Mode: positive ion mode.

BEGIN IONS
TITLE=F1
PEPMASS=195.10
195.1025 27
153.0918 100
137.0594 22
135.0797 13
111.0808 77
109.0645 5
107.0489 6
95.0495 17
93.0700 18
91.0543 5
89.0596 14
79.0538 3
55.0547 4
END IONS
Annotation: Low-mass fragments fit 111.0808 C7H11O+, 95.0495 C6H7O+, 93.0700 C7H9+, 89.0596 C4H9O2+. Observed at 217 s.

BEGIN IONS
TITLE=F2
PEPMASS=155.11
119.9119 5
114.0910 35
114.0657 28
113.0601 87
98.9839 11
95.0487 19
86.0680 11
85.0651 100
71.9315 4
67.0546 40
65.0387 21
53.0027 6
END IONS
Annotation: Not annotated. Observed at 218 s.

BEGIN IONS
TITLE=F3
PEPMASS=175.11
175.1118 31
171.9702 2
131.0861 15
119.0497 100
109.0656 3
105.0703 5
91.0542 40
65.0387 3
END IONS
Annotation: Low-mass fragments fit 131.0861 C10H11+, 91.0542 C7H7+. Possible markers: 91.0542 (benzyl or tropylium). Observed at 218 s.

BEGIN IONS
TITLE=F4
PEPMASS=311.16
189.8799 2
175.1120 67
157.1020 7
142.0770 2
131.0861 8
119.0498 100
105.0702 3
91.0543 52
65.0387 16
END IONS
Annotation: Low-mass fragments fit 157.1020 C12H13+, 131.0861 C10H11+, 91.0543 C7H7+, 65.0387 C5H5+. Possible markers: 91.0543 (benzyl or tropylium). Observed at 218 s.

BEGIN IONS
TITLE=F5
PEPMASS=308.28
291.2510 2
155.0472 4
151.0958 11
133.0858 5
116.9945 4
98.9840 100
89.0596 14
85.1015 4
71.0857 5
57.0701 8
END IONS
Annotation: Low-mass fragments fit 89.0596 C4H9O2+, 57.0701 C4H9+. Observed at 219 s.

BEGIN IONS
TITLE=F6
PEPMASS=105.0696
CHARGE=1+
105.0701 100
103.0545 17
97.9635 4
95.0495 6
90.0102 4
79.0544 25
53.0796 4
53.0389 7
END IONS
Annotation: Low-mass fragments fit 103.0545 C8H7+, 79.0544 C6H7+, 53.0389 C4H5+. Observed at 219 s.

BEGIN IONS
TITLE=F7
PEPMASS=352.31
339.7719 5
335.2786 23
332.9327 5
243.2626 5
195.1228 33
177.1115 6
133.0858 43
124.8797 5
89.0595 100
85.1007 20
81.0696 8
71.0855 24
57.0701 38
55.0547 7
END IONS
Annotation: Low-mass fragments fit 133.0858 C6H13O3+, 89.0595 C4H9O2+, 85.1007 C6H13+, 81.0696 C6H9+, 71.0855 C5H11+, 57.0701 C4H9+, 55.0547 C4H7+. Possible markers: 133.0858 (polyethylene glycol unit), 89.0595 (polyethylene glycol unit). Observed at 219 s.

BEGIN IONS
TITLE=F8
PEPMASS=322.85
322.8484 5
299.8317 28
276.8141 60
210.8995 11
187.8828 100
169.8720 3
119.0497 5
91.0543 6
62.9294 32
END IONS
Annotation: Likely inorganic or metal-containing ion. Observed at 219 s.

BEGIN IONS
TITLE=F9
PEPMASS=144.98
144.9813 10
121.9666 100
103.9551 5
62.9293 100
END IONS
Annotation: Likely inorganic or metal-containing ion. Observed at 220 s.

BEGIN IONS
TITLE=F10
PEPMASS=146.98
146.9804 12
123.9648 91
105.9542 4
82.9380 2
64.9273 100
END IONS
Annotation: Likely inorganic or metal-containing ion. Observed at 220 s.

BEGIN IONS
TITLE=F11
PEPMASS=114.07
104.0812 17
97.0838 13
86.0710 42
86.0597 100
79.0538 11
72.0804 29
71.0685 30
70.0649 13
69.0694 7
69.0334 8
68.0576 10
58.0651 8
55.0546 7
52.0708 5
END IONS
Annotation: No annotation. Observed at 220 s.

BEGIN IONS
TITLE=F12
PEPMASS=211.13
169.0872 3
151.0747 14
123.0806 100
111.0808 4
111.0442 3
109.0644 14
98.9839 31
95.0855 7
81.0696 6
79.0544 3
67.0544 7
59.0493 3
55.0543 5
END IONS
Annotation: Low-mass fragments fit 55.0543 C4H7+. Observed at 221 s.

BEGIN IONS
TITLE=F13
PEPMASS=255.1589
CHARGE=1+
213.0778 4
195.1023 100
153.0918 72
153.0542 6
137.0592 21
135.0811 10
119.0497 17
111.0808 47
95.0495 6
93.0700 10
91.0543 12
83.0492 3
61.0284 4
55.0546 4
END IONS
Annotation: Low-mass fragments fit 135.0811 C9H11O+, 111.0808 C7H11O+, 95.0495 C6H7O+, 93.0700 C7H9+, 91.0543 C7H7+. Observed at 221 s.

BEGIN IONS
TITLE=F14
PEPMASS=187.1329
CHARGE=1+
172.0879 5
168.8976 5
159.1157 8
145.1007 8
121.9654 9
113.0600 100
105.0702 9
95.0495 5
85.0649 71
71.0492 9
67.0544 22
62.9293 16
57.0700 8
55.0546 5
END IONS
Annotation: Low-mass fragments fit 113.0600 C6H9O2+, 85.0649 C5H9O+, 71.0492 C4H7O+, 67.0544 C5H7+, 57.0700 C4H9+. Observed at 221 s.

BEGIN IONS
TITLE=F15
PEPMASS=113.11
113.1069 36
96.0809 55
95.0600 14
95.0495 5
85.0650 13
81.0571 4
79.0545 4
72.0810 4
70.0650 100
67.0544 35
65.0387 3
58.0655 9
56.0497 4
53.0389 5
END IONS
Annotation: No annotation. Observed at 222 s.

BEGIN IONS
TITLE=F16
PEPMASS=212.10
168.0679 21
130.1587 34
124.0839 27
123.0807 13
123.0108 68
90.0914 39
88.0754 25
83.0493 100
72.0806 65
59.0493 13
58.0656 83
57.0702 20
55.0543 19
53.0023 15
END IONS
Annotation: Best ion formula, uncertain: C11H15O4+. What was isolated is the M+1 isotope of that ion. Observed at 222 s.

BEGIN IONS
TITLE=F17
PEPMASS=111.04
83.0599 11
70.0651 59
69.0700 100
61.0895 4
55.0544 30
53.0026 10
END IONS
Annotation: Low-mass fragments fit 55.0544 C4H7+. Observed at 222 s.

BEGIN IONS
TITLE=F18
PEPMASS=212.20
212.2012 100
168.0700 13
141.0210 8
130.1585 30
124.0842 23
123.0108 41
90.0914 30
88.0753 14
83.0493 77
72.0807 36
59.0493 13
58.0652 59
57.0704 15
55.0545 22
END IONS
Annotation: Low-mass fragments fit 130.1585 C8H20N+, 90.0914 C4H12NO+, 88.0753 C4H10NO+, 83.0493 C5H7O+, 72.0807 C4H10N+, 59.0493 C3H7O+, 58.0652 C3H8N+, 57.0704 C4H9+, 55.0545 C4H7+. Observed at 222 s.

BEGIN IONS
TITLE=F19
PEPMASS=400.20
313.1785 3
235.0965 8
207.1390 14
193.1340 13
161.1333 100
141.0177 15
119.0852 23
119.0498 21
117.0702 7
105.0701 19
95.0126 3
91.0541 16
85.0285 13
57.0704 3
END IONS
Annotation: Low-mass fragments fit 119.0852 C9H11+, 117.0702 C9H9+, 105.0701 C8H9+, 91.0541 C7H7+, 85.0285 C4H5O2+. Possible markers: 91.0541 (benzyl or tropylium). Observed at 223 s.

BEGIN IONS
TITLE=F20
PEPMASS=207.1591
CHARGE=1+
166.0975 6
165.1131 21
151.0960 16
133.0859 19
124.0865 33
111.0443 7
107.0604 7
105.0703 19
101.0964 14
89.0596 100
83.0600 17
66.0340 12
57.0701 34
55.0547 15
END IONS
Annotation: Low-mass fragments fit 133.0859 C6H13O3+, 124.0865 C6H10N3+, 107.0604 C6H7N2+, 101.0964 C6H13O+, 89.0596 C4H9O2+, 83.0600 C4H7N2+, 66.0340 C4H4N+, 57.0701 C4H9+. Possible markers: 133.0859 (polyethylene glycol unit), 89.0596 (polyethylene glycol unit). Observed at 223 s.

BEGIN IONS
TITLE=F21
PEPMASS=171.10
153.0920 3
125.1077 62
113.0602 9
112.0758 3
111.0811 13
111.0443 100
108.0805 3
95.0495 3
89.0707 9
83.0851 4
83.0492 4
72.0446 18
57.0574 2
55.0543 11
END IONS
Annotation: Low-mass fragments fit 125.1077 C7H13N2+, 113.0602 C6H9O2+, 111.0443 C6H7O2+, 55.0543 C4H7+. Observed at 224 s.

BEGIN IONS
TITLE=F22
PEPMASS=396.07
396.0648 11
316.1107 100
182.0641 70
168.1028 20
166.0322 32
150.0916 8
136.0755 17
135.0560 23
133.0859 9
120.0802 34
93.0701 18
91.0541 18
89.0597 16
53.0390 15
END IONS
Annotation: Low-mass fragments fit 150.0916 C9H12NO+, 133.0859 C6H13O3+, 93.0701 C7H9+, 91.0541 C7H7+, 89.0597 C4H9O2+, 53.0390 C4H5+. Possible markers: 91.0541 (benzyl or tropylium), 89.0597 (polyethylene glycol unit). Observed at 224 s.

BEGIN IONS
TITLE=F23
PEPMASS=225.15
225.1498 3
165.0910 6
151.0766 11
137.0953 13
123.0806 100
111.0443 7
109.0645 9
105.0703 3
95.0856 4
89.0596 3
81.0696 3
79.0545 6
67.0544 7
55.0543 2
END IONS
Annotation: Low-mass fragments fit 123.0806 C8H11O+, 111.0443 C6H7O2+, 79.0545 C6H7+, 67.0544 C5H7+. Observed at 224 s.

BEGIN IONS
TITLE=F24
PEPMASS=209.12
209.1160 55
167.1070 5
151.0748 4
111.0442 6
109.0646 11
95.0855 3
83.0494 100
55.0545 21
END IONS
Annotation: Not annotated. Observed at 225 s.

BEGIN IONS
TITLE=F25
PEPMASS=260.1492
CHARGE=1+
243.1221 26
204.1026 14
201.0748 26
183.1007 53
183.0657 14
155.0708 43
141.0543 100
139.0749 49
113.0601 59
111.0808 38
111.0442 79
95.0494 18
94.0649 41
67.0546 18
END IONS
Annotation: Low-mass fragments fit 155.0708 C8H11O3+, 113.0601 C6H9O2+, 111.0808 C7H11O+, 111.0442 C6H7O2+, 95.0494 C6H7O+, 94.0649 C6H8N+, 67.0546 C5H7+. Observed at 226 s.

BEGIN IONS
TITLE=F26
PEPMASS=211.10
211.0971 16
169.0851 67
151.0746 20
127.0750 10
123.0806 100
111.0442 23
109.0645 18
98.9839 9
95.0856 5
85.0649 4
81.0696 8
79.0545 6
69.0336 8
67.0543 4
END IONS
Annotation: Low-mass fragments fit 95.0856 C7H11+, 81.0696 C6H9+, 79.0545 C6H7+. Observed at 226 s.

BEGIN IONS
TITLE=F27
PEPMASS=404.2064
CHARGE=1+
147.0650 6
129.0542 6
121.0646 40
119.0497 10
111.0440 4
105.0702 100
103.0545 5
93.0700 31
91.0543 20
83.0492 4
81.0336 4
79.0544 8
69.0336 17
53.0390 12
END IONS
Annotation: Low-mass fragments fit 121.0646 C8H9O+, 105.0702 C8H9+, 93.0700 C7H9+, 91.0543 C7H7+, 79.0544 C6H7+, 69.0336 C4H5O+, 53.0390 C4H5+. Possible markers: 91.0543 (benzyl or tropylium). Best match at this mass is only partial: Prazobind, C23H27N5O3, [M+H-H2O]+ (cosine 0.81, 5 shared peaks). Observed at 226 s.

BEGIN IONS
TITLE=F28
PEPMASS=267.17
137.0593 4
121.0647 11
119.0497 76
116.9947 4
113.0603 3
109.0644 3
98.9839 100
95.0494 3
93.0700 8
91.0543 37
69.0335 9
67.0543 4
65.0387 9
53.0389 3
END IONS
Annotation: Low-mass fragments fit 121.0647 C8H9O+, 93.0700 C7H9+, 91.0543 C7H7+, 69.0335 C4H5O+, 65.0387 C5H5+. Possible markers: 91.0543 (benzyl or tropylium). Observed at 227 s.

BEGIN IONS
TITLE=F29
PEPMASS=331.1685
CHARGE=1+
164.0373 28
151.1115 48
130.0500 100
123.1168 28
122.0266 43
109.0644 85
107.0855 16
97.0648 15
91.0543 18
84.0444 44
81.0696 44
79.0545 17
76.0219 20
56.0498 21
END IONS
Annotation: Low-mass fragments fit 130.0500 C5H8NO3+, 123.1168 C9H15+, 107.0855 C8H11+, 97.0648 C6H9O+, 91.0543 C7H7+, 84.0444 C4H6NO+, 81.0696 C6H9+, 79.0545 C6H7+, 56.0498 C3H6N+. Possible markers: 91.0543 (benzyl or tropylium), 84.0444 (glutamate or glutamine fragment). Observed at 227 s.

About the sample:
Source: Homo sapiens
MS platform: Q Exactive
Study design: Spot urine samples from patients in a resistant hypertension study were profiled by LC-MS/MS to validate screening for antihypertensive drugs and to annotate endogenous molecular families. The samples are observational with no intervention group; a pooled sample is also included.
This injection: material: urine; method: pHILIC, Q Exactive, positive mode MS/MS; smoking: NonSmoker; clinical group: resistant hypertension patients; extract: chloroform/methanol/water (1:3:1)
Project: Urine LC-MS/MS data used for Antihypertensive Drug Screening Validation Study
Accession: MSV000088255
